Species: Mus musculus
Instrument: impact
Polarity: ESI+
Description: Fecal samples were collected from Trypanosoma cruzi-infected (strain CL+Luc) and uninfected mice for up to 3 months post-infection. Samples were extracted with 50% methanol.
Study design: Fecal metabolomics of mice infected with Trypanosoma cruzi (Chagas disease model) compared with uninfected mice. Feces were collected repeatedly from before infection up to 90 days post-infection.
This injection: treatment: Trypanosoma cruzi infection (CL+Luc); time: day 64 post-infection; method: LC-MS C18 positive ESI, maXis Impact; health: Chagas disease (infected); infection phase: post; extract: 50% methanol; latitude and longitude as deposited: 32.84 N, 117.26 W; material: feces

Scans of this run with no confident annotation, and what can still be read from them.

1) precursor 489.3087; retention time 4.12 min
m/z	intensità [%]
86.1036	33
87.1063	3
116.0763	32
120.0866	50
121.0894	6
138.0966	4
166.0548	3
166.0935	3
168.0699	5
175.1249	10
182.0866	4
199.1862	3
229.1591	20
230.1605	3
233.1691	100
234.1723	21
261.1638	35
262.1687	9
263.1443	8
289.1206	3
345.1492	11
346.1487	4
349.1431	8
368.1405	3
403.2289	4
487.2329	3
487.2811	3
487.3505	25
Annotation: C26H41N4O5+; most likely C26H40N4O5 as [M+H]+. No structure assigned. Some main peaks are unassigned, so the spectrum may be mixed.

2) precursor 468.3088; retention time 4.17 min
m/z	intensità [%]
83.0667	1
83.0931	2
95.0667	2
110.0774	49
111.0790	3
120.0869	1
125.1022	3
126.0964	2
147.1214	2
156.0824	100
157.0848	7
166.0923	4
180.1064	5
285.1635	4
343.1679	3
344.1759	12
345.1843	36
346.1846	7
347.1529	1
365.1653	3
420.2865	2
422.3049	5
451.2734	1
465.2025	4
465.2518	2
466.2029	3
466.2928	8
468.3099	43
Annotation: Best ion formula, uncertain: C24H42N3O6+. A better scan would help confirm this.
Fragment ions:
- 468.3099 C24H42N3O6+ (precursor)
- 422.3049 C23H40N3O4+ (CH2O2 lost)
- 156.0824 C11H10N+

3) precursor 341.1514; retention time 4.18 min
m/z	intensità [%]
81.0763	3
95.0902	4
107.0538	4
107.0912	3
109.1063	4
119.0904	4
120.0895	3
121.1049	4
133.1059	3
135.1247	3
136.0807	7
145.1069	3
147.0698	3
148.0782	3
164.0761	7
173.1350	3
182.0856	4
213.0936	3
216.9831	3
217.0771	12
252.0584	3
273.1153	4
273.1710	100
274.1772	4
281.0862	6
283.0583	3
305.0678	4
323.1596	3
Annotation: Best ion formula, uncertain: C17H22N2NaO4+. Another ion of the same compound would help confirm this. Some main peaks are unassigned, so the spectrum may be mixed.

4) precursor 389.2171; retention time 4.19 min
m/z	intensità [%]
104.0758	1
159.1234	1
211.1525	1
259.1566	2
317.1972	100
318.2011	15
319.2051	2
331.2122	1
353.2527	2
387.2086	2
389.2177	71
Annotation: Best ion formula, uncertain: C17H34NaO8+.
Ranked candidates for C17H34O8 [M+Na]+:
- 37% CCCCOCCOCCOCCOCCOCCOCCC(=O)O
- 63% not listed

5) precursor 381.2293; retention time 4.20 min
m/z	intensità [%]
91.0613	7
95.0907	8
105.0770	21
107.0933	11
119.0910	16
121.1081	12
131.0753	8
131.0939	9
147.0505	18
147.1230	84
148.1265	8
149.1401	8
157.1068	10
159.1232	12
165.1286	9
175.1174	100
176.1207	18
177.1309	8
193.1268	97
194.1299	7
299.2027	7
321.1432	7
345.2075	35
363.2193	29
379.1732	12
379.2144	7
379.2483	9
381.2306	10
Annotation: Composition C21H33O6+; not identified further. A better scan would help confirm this. Some main peaks are unassigned, so the spectrum may be mixed.

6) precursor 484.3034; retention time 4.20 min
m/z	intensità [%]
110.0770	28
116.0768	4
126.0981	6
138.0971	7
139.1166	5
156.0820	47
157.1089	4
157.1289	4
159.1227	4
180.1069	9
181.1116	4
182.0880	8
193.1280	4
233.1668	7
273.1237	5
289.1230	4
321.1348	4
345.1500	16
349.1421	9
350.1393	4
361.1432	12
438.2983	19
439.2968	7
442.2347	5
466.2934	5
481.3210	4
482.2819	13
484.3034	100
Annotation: Neutral losses: H2O to 466.2934, CH2O2 to 438.2983. Fragments with one fitting formula: 156.0820 C11H10N+. No confident formula. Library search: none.

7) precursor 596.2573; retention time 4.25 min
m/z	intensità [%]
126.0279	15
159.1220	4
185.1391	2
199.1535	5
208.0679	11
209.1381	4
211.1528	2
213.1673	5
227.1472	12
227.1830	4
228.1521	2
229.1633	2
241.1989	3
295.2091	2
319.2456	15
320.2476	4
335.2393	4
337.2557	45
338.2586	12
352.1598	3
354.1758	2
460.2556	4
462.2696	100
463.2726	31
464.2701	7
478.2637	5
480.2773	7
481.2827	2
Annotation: [M+H]+ of C26H45NO10S2; a weak lead is 3-Sulfocholyltaurine, CC(CCC(=O)NCCS(=O)(=O)O)C1CCC2C3C(O)CC4CC(OS(=O)(=O)O)CCC4(C)C3CC(O)C12C or something close to it. Likely class: Steroids and steroid derivatives.
Fragment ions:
- 227.1472 C13H23OS+
- 213.1673 C13H25S+
- 199.1535 C12H23S+
Ranked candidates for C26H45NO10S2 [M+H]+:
- 40% 3-Sulfocholyltaurine, CC(CCC(=O)NCCS(=O)(=O)O)C1CCC2C3C(O)CC4CC(OS(=O)(=O)O)CCC4(C)C3CC(O)C12C
- 13% CC(CCC(=O)NCCS(=O)(=O)O)C1CCC2C3C(OS(=O)(=O)O)CC4CC(O)CCC4(C)C3CC(O)C12C
- 6% CC(CCC(=O)NCCS(=O)(=O)O)C1CCC2C3C(OS(=O)(=O)O)C(O)C4CC(O)CCC4(C)C3CCC12C
- 41% not listed

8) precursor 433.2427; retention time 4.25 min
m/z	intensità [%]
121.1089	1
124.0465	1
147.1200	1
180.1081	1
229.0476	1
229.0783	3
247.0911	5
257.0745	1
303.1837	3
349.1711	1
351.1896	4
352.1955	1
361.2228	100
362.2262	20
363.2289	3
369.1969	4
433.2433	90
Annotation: C19H38NaO9+; most likely C19H38O9 as [M+Na]+. No structure assigned. Likely class: Carboxylic acids and derivatives.
Ranked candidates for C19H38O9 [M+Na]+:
- 23% CCCCOCCOCCOCCOCCOCCOCCOCCC(=O)O
- 77% not listed
